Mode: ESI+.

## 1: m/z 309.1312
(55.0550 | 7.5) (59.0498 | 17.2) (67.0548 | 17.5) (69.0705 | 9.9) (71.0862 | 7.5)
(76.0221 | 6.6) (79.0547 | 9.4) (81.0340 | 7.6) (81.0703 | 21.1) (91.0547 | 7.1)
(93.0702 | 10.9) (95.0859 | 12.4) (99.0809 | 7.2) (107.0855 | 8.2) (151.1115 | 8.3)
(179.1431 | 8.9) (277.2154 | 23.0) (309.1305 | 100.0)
Tentative composition C14H22NaO6+. This scan alone may not settle the call. RT = 2.4 min.
Peak assignments: 55.0550: C4H7+; 59.0498: C3H7O+; 67.0548: C5H7+; 69.0705: C5H9+; 71.0862: C5H11+; 79.0547: C6H7+; 81.0340: C5H5O+; 81.0703: C6H9+; 91.0547: C7H7+; 93.0702: C7H9+; 95.0859: C7H11+; 99.0809: C6H11O+; 107.0855: C8H11+; 151.1115: C10H15O+; 179.1431: C12H19O+; 309.1305: precursor

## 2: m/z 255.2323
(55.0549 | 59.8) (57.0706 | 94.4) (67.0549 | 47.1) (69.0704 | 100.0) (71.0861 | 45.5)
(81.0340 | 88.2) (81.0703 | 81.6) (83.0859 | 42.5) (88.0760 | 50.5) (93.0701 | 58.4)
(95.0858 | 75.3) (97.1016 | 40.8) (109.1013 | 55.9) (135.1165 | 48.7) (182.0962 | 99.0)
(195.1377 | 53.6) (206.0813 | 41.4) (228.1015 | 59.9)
Likely formula C16H30O2 ([M+H]+, ion C16H31O2+). RT = 2.5 min.
Peak assignments: 55.0549: C4H7+; 57.0706: C4H9+; 67.0549: C5H7+; 69.0704: C5H9+; 71.0861: C5H11+; 81.0340: C5H5O+; 81.0703: C6H9+; 83.0859: C6H11+; 93.0701: C7H9+; 95.0858: C7H11+; 97.1016: C7H13+; 109.1013: C8H13+; 135.1165: C10H15+

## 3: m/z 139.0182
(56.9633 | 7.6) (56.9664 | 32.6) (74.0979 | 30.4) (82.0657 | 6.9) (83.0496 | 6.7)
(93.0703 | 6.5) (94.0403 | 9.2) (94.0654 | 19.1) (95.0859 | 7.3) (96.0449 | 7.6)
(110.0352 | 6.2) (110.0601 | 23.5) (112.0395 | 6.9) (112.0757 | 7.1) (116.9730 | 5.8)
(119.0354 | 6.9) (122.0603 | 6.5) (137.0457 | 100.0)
Formula: undetermined. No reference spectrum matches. RT = 2.5 min

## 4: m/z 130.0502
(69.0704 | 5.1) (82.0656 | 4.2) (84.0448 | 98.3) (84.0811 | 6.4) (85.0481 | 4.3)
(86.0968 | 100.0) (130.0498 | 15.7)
The ion is C5H8NO3+. RT = 2.5 min

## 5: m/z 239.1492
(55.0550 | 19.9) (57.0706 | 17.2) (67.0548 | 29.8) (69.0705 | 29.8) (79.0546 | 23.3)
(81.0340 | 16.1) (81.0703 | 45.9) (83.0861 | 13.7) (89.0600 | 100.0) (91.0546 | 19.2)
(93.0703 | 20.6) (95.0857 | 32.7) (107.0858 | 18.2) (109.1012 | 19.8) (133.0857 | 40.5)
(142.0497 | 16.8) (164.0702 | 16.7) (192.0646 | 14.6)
Tentative composition C10H23O6+. This scan alone may not settle the call. RT = 2.5 min.
Peak assignments: 55.0550: C4H7+; 57.0706: C4H9+; 67.0548: C5H7+; 69.0705: C5H9+; 79.0546: C6H7+; 81.0340: C5H5O+; 81.0703: C6H9+; 83.0861: C6H11+; 89.0600: C4H9O2+; 91.0546: C7H7+; 93.0703: C7H9+; 95.0857: C7H11+; 107.0858: C8H11+; 109.1012: C8H13+; 133.0857: C6H13O3+

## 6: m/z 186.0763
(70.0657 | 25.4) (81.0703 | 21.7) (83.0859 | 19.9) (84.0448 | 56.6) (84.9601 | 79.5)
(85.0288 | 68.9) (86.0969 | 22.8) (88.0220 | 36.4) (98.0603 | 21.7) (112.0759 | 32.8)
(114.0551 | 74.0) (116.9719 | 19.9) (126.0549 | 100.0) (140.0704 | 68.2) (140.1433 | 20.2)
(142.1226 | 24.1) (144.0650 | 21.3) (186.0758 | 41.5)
Tentative composition C8H12NO4+. RT = 2.6 min.
Peak assignments: 70.0657: C4H8N+; 81.0703: C6H9+; 83.0859: C6H11+; 84.0448: C4H6NO+; 85.0288: C4H5O2+; 86.0969: C5H12N+ (loss of C3O4); 98.0603: C5H8NO+ (loss of C3H4O3); 112.0759: C6H10NO+ (loss of C2H2O3); 114.0551: C5H8NO2+ (loss of C3H4O2); 126.0549: C6H8NO2+ (loss of C2H4O2); 140.0704: C7H10NO2+ (loss of CH2O2); 144.0650: C6H10NO3+ (loss of C2H2O); 186.0758: precursor

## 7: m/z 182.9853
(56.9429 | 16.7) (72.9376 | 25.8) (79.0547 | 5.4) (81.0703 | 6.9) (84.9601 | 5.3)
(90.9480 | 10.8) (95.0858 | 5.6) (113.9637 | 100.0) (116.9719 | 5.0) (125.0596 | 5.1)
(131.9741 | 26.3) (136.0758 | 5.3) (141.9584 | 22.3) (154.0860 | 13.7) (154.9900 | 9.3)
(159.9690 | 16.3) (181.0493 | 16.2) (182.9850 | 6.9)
Probably not a sample metabolite as such: iron adduct ion, FeC5H7N2O2+. RT = 2.6 min

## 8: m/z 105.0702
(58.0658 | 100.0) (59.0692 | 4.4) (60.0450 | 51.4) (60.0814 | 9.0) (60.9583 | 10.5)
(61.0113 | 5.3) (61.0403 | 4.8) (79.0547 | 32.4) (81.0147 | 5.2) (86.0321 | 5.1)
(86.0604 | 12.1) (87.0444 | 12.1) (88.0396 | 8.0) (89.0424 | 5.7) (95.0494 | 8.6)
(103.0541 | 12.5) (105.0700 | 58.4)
Tentative composition C8H9+. This scan alone may not settle the call. Some main peaks are unassigned, so the spectrum may be mixed. RT = 2.6 min

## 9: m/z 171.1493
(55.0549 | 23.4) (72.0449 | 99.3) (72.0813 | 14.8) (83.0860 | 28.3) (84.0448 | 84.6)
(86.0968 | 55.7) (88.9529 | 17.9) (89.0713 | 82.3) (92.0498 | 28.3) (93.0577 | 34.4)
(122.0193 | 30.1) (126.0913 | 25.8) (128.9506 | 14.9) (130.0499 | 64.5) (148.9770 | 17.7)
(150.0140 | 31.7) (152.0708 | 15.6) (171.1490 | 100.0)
Tentative composition C9H19N2O+. RT = 2.6 min.
Peak assignments: 55.0549: C4H7+; 72.0449: C3H6NO+ (loss of C6H13N); 72.0813: C4H10N+ (loss of C5H9NO); 83.0860: C6H11+ (loss of C3H8N2O); 84.0448: C4H6NO+ (loss of C5H13N); 86.0968: C5H12N+ (loss of C4H7NO); 89.0713: C3H9N2O+ (loss of C6H10); 92.0498: C6H6N+ (loss of C3H13NO); 93.0577: C6H7N+•; 126.0913: C7H12NO+ (loss of C2H7N); 171.1490: precursor

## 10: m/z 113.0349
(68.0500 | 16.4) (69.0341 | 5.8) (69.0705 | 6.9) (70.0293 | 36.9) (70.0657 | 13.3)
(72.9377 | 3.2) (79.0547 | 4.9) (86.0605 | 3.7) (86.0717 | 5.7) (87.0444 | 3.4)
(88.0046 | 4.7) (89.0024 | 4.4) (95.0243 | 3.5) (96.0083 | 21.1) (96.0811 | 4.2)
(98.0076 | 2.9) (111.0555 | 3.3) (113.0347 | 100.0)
Tentatively Uracil, O=c1cc[nH]c(=O)[nH]1 (C4H4N2O2, [M+H]+). RT = 2.6 min

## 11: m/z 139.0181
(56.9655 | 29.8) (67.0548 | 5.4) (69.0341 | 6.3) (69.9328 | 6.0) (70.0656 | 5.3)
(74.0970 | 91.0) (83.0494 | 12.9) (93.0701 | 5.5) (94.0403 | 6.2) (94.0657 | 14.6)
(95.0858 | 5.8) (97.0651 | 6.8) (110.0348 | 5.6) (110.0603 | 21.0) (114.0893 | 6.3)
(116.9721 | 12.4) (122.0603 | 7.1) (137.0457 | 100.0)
Formula: undetermined. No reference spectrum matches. RT = 2.7 min

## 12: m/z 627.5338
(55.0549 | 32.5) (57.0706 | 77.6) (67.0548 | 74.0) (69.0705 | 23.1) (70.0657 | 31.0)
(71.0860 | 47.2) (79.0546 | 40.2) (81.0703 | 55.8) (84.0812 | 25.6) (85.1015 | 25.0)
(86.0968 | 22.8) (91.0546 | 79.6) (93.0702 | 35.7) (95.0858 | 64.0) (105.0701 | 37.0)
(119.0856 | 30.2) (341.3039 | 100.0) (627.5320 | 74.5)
Low-mass fragments fit 119.0856 C9H11+, 105.0701 C8H9+, 95.0858 C7H11+, 93.0702 C7H9+, 91.0546 C7H7+, 86.0968 C5H12N+, 85.1015 C6H13+, 84.0812 C5H10N+, 81.0703 C6H9+, 79.0546 C6H7+, 71.0860 C5H11+, 70.0657 C4H8N+, 69.0705 C5H9+, 67.0548 C5H7+, 57.0706 C4H9+, 55.0549 C4H7+. Commonly read as 91.0546 (benzyl or tropylium), 86.0968 (leucine or isoleucine immonium), 84.0812 (lysine or pipecolate immonium), though other structures fit. Formula: undetermined. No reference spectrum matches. RT = 2.7 min

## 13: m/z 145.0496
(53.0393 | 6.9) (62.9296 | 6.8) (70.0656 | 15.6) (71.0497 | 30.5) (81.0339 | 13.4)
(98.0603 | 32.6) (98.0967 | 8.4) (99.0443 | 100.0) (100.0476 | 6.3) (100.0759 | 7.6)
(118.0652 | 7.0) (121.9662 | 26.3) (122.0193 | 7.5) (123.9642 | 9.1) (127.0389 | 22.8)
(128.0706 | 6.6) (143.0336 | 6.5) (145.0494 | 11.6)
Precursor loses H2O to 127.0389, CH2O2 to 99.0443, CH2O2 + H2O to 81.0339, C2H2O3 to 71.0497. Low-mass fragments fit 127.0389 C6H7O3+, 99.0443 C5H7O2+, 81.0339 C5H5O+, 71.0497 C4H7O+, 53.0393 C4H5+. Formula: undetermined. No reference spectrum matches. RT = 2.7 min

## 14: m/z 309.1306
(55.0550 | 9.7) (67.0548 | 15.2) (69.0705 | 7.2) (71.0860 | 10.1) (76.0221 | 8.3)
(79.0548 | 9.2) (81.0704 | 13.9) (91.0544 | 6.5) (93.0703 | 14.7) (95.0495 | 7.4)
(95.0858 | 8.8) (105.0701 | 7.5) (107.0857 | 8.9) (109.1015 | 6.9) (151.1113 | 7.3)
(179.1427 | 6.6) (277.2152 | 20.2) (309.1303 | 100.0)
Tentative composition C12H17N6O4+. This ion alone may not settle the call. RT = 2.7 min.
Peak assignments: 55.0550: C4H7+; 67.0548: C5H7+; 69.0705: C5H9+; 71.0860: C5H11+; 79.0548: C6H7+; 81.0704: C6H9+; 91.0544: C7H7+; 93.0703: C7H9+; 95.0495: C6H7O+; 95.0858: C7H11+; 105.0701: C8H9+; 107.0857: C8H11+; 109.1015: C8H13+; 179.1427: C10H17N3+•; 309.1303: precursor

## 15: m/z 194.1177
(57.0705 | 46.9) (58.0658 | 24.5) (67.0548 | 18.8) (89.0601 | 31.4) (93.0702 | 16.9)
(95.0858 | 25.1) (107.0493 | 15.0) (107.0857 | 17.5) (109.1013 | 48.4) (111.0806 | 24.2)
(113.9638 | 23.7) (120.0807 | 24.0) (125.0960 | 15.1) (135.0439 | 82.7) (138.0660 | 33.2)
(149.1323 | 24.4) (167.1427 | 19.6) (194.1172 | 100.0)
Likely formula C11H16NO2 ([M]+, ion C11H16NO2+). RT = 2.7 min.
Candidates for C11H16NO2 [M]+, with the chance of each: (4-carboxyphenyl)methyl-trimethylazanium, C[N+](C)(C)Cc1ccc(C(=O)O)cc1 0.46; none of these 0.54
Peak assignments: 57.0705: C4H9+; 58.0658: C3H8N+; 67.0548: C5H7+; 93.0702: C7H9+; 95.0858: C7H11+ (loss of C4H5NO2); 107.0493: C7H7O+ (loss of C4H9NO); 107.0857: C8H11+ (loss of C3H5NO2); 109.1013: C8H13+ (loss of C3H3NO2); 111.0806: C7H11O+ (loss of C4H5NO); 120.0807: C8H10N+ (loss of C3H6O2); 125.0960: C8H13O+ (loss of C3H3NO); 135.0439: C8H7O2+ (loss of C3H9N); 194.1172: precursor

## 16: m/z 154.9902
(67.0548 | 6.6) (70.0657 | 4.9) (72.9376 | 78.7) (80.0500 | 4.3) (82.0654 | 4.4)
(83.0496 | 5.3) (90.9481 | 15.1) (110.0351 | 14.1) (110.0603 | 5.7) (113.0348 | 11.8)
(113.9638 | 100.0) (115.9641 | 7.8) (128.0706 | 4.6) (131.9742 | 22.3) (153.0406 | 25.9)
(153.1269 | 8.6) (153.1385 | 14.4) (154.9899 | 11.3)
Probably not a sample metabolite as such: iron adduct ion, FeC4H7N2O+. RT = 2.8 min

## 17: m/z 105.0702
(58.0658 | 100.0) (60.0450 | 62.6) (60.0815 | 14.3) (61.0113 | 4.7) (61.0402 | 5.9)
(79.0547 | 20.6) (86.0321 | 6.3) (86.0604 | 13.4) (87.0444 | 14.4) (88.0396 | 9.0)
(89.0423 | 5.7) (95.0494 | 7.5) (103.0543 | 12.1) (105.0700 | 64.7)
Tentative composition C8H9+. This scan alone may not settle the call. Some main peaks are unassigned, so the spectrum may be mixed. RT = 2.8 min

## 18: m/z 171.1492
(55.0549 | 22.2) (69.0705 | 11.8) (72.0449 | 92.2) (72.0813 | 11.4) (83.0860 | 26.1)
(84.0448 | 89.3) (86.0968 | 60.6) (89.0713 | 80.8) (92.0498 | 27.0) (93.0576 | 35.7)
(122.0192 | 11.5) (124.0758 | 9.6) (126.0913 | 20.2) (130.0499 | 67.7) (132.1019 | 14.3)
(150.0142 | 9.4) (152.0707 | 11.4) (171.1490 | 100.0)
Tentative composition C9H19N2O+. RT = 2.8 min.
Peak assignments: 55.0549: C4H7+; 69.0705: C5H9+; 72.0449: C3H6NO+ (loss of C6H13N); 72.0813: C4H10N+ (loss of C5H9NO); 83.0860: C6H11+ (loss of C3H8N2O); 84.0448: C4H6NO+ (loss of C5H13N); 86.0968: C5H12N+ (loss of C4H7NO); 89.0713: C3H9N2O+ (loss of C6H10); 92.0498: C6H6N+ (loss of C3H13NO); 93.0576: C6H7N+•; 126.0913: C7H12NO+ (loss of C2H7N); 171.1490: precursor

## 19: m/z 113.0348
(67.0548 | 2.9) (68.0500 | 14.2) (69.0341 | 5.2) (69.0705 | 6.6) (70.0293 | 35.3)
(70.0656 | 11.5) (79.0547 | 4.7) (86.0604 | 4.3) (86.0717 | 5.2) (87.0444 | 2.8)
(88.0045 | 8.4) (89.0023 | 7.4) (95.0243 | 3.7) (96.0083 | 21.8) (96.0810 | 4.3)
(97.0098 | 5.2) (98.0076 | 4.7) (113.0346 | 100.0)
Tentatively Uracil, O=c1cc[nH]c(=O)[nH]1 (C4H4N2O2, [M+H]+). RT = 2.8 min

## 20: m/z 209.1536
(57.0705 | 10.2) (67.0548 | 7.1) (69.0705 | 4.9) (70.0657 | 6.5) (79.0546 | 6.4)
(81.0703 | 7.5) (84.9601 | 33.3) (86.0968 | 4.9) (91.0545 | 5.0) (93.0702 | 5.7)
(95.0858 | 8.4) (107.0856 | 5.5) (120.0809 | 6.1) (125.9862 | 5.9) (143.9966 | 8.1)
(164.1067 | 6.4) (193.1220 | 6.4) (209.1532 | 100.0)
Low-mass fragments fit 107.0856 C8H11+, 95.0858 C7H11+, 93.0702 C7H9+, 91.0545 C7H7+, 86.0968 C5H12N+, 81.0703 C6H9+, 79.0546 C6H7+, 69.0705 C5H9+, 67.0548 C5H7+, 57.0705 C4H9+. Commonly read as 91.0545 (benzyl or tropylium), though other structures fit. Formula: undetermined. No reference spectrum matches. RT = 2.8 min

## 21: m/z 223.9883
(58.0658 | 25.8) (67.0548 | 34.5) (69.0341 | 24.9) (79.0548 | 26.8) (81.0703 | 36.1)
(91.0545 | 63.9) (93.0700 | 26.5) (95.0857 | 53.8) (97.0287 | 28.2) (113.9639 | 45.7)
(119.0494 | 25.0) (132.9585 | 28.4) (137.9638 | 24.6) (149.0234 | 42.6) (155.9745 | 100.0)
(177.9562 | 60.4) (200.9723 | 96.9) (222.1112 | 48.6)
Likely inorganic or metal-containing ion. This scan alone may not settle the call. RT = 2.8 min

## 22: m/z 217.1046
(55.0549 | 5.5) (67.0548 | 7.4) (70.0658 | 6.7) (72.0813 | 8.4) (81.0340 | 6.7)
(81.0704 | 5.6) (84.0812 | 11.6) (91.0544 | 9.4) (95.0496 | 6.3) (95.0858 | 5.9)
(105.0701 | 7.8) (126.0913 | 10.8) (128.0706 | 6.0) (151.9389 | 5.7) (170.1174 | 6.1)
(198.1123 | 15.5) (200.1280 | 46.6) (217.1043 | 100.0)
Low-mass fragments fit 126.0913 C7H12NO+, 105.0701 C8H9+, 91.0544 C7H7+, 84.0812 C5H10N+, 81.0704 C6H9+, 72.0813 C4H10N+, 67.0548 C5H7+, 55.0549 C4H7+. Commonly read as 91.0544 (benzyl or tropylium), 84.0812 (lysine or pipecolate immonium), though other structures fit. Formula: undetermined. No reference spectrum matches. RT = 2.8 min

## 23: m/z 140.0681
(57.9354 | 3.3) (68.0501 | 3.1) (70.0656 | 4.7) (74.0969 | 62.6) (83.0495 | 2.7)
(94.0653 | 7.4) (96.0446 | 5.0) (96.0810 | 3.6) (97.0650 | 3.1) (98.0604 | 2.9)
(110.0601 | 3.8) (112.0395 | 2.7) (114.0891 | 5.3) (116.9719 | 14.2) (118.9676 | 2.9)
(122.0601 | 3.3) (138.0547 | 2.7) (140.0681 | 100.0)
Tentative composition C5H11NNaO2+. The call may need more than this one scan. RT = 2.9 min

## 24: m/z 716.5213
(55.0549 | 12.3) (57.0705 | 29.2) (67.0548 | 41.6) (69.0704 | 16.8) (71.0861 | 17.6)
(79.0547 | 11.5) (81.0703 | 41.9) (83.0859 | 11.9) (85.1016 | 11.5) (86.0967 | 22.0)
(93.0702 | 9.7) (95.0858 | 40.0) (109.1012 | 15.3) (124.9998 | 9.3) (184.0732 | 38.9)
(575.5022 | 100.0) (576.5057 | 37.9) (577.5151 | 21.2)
The ion is C39H75NO8P+. Likely class: Glycerophospholipids. RT = 2.9 min.
Peak assignments: 55.0549: C4H7+; 57.0705: C4H9+; 67.0548: C5H7+; 69.0704: C5H9+; 71.0861: C5H11+; 79.0547: C6H7+; 81.0703: C6H9+; 83.0859: C6H11+; 85.1016: C6H13+; 86.0967: C5H12N+; 93.0702: C7H9+; 95.0858: C7H11+; 109.1012: C8H13+; 124.9998: C2H6O4P+; 184.0732: C5H15NO4P+

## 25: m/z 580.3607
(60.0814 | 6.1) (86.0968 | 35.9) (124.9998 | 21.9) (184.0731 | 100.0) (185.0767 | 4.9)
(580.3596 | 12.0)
Likely formula C28H54NO9P ([M+H]+, ion C28H55NO9P+). Likely class: Glycerophospholipids. RT = 3.0 min.
Peak assignments: 60.0814: C3H10N+; 86.0968: C5H12N+; 124.9998: C2H6O4P+; 184.0731: C5H15NO4P+; 580.3596: precursor

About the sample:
Acquired on: Q Exactive Plus
This injection: method: C8 column, positive mode, Q Exactive Plus; run type: pooled QC
Study: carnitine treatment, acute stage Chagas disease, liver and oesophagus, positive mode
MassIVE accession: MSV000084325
